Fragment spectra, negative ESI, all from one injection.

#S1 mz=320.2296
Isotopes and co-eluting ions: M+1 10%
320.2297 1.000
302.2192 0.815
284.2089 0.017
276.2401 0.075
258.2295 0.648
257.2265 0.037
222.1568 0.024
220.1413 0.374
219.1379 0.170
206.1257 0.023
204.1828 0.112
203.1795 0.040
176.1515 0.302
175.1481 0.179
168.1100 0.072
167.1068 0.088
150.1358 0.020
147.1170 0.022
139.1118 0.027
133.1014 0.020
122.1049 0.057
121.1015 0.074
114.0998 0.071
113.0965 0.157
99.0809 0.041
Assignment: Unknown. tR 10.5 min. Collision energy 35.

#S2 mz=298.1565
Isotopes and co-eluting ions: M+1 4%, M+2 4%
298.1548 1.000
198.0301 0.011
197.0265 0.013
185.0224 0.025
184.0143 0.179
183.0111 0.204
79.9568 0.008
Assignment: Likely formula C16H26O3S ([M-H]-, ion C16H25O3S-). Likely class: Benzene and substituted derivatives. The selected precursor is its M+1 isotope peak. Confidence 0.93. tR 10.5 min. Collision energy 35.

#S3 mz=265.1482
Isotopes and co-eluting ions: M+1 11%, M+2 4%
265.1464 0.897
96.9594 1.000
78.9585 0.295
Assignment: Likely Dodecyl sulfate, CCCCCCCCCCCCOS(=O)(=O)O or a close isomer (C12H26O4S, [M-H]-). Likely class: Organic sulfuric acids and derivatives. Confidence 0.89. tR 10.5 min. Collision energy 35.
Structure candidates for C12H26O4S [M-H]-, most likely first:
- 89% Dodecyl sulfate, CCCCCCCCCCCCOS(=O)(=O)O
- 11% something else
Annotated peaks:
- 96.9594 HO4S-
- 265.1464 C12H25O4S- (precursor)

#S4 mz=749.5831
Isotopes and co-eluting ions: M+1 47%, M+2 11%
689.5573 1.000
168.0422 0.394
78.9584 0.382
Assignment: Likely formula C39H81N2O6P ([M+HCOO]-, ion C40H82N2O8P-). Likely class: Sphingolipids. Confidence 0.92. tR 10.5 min. Collision energy 35.
Annotated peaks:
- 78.9584 O3P-
- 168.0422 C4H11NO4P-
- 689.5573 C38H78N2O6P- (C2H4O2 lost)

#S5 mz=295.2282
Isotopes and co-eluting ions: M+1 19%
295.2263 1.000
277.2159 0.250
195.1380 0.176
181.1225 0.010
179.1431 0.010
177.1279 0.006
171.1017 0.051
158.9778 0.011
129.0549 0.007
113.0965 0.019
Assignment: Tentatively the lipid FA 18:2;O (C18H32O3, [M-H]-). Confidence 0.58. tR 10.5 min. Collision energy 35.
Annotated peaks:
- 113.0965 C7H13O-
- 171.1017 C9H15O3-
- 181.1225 C11H17O2-
- 195.1380 C12H19O2-
- 277.2159 C18H29O2- (H2O lost)
- 295.2263 C18H31O3- (precursor)

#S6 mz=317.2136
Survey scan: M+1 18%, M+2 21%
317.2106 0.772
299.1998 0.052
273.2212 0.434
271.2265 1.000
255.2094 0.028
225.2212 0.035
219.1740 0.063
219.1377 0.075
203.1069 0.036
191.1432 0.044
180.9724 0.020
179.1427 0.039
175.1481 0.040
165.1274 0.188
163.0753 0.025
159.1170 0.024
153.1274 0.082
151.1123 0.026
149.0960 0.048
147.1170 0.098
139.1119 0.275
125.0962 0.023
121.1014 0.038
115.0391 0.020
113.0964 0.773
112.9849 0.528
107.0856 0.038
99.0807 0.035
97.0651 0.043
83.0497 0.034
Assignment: Tentative composition C20H29O3-. Confidence 0.80. tR 10.5 min. Collision energy 35.
Annotated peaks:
- 97.0651 C6H9O-
- 113.0964 C7H13O-
- 139.1119 C9H15O-
- 147.1170 C11H15-
- 149.0960 C10H13O-
- 153.1274 C10H17O-
- 165.1274 C11H17O-
- 175.1481 C13H19-
- 191.1432 C13H19O-
- 219.1377 C14H19O2- (C6H10O lost)
- 219.1740 C15H23O- (C5H6O2 lost)
- 273.2212 C19H29O- (CO2 lost)
- 299.1998 C20H27O2- (H2O lost)
- 317.2106 C20H29O3- (precursor)

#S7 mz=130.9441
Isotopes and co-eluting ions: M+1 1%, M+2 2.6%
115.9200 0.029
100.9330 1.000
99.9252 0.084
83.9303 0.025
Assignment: Likely inorganic or metal-containing ion. Confidence 0.80. tR 10.5 min. Collision energy 35.

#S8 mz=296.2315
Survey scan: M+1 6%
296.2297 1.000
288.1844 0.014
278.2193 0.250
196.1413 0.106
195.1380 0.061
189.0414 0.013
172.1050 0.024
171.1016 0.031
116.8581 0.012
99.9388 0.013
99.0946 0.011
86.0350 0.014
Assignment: Ion formula C18H31O3-; adduct and structure open. The selected precursor is its M+1 isotope peak. tR 10.5 min. Collision energy 35.

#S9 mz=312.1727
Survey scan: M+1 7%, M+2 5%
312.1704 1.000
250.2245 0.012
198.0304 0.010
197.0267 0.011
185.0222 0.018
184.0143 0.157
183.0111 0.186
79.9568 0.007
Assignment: Likely formula C17H28O3S ([M-H]-, ion C17H27O3S-). Likely class: Benzene and substituted derivatives. The selected precursor is its M+1 isotope peak. Confidence 0.93. tR 10.5 min. Collision energy 35.

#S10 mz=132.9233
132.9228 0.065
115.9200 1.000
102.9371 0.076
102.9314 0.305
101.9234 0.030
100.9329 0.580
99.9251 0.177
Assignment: Likely inorganic or metal-containing ion. Confidence 0.80. tR 10.5 min. Collision energy 35.

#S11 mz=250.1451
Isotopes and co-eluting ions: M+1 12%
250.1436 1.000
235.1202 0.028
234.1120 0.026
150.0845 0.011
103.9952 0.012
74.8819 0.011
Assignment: Tentatively 2,4-di-tert-butyl-6-nitrophenol, CC(C)(C)c1cc([N+](=O)[O-])c(O)c(C(C)(C)C)c1 (C14H21NO3, [M-H]-). Confidence 0.55. tR 10.5 min. Collision energy 35.
Structure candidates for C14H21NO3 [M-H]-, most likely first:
- 55% 2,4-di-tert-butyl-6-nitrophenol, CC(C)(C)c1cc([N+](=O)[O-])c(O)c(C(C)(C)C)c1
- 45% something else
Annotated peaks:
- 234.1120 C13H16NO3- (CH4 lost)
- 235.1202 C13H17NO3-•
- 250.1436 C14H20NO3- (precursor)

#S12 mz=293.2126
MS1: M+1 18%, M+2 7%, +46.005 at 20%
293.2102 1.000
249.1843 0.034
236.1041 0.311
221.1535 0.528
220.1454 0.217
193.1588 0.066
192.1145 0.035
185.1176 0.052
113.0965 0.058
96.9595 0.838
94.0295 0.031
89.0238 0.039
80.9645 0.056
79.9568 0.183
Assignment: Ion formula C18H29O3-; adduct and structure open. A better scan would help confirm this. tR 10.5 min. Collision energy 35.

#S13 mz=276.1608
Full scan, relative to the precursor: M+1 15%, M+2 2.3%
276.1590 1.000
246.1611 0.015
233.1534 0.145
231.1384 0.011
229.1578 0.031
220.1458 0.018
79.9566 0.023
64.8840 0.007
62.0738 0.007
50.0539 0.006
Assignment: [M-H]- of C16H23NO3, probably 2,6-ditert-butyl-4-[(E)-2-nitroethenyl]phenol, CC(C)(C)c1cc(C=C[N+](=O)[O-])cc(C(C)(C)C)c1O. Likely class: Benzene and substituted derivatives. Confidence 0.72. tR 10.6 min. Collision energy 35.
Structure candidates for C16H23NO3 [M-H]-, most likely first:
- 72% 2,6-ditert-butyl-4-[(E)-2-nitroethenyl]phenol, CC(C)(C)c1cc(C=C[N+](=O)[O-])cc(C(C)(C)C)c1O
- 28% something else
Annotated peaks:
- 220.1458 C14H20O2-•
- 231.1384 C15H19O2- (CH3NO lost)
- 233.1534 C15H21O2- (HNCO lost)
- 276.1590 C16H22NO3- (precursor)

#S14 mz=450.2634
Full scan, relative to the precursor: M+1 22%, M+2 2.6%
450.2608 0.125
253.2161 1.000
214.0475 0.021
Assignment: Tentatively the lipid LPE 16:1 (C21H42NO7P, [M-H]-). Confidence 0.64. tR 10.6 min. Collision energy 35.
Annotated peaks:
- 253.2161 C16H29O2-
- 450.2608 C21H41NO7P- (precursor)

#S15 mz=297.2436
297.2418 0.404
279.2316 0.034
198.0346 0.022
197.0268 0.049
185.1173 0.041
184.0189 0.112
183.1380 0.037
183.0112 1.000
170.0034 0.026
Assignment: Likely formula C18H34O3 ([M-H]-, ion C18H33O3-). The spectrum may be mixed. tR 10.6 min. Collision energy 35.

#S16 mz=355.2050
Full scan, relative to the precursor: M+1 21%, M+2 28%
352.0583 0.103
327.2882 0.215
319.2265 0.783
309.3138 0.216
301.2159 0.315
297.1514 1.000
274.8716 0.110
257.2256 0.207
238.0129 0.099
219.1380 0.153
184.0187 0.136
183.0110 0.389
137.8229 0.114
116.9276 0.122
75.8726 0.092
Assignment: Ion formula C20H32ClO3-; adduct and structure open. Another ion of the same compound would help confirm this. tR 10.6 min. Collision energy 35.

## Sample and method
Sample origin: Homo sapiens
Acquired on: Thermo Fusion Tribrid Orbitrap
Treatment: before FMT-AID
Material: colon biopsy
Clinical group: ulcerative colitis
Run details: factor: Pre-FMT; chromatography: Reversed phase; ACQUITY UPLC CSH C18 (100 x 1 mm, 1.7 um); sample source: Biopsy
Dataset: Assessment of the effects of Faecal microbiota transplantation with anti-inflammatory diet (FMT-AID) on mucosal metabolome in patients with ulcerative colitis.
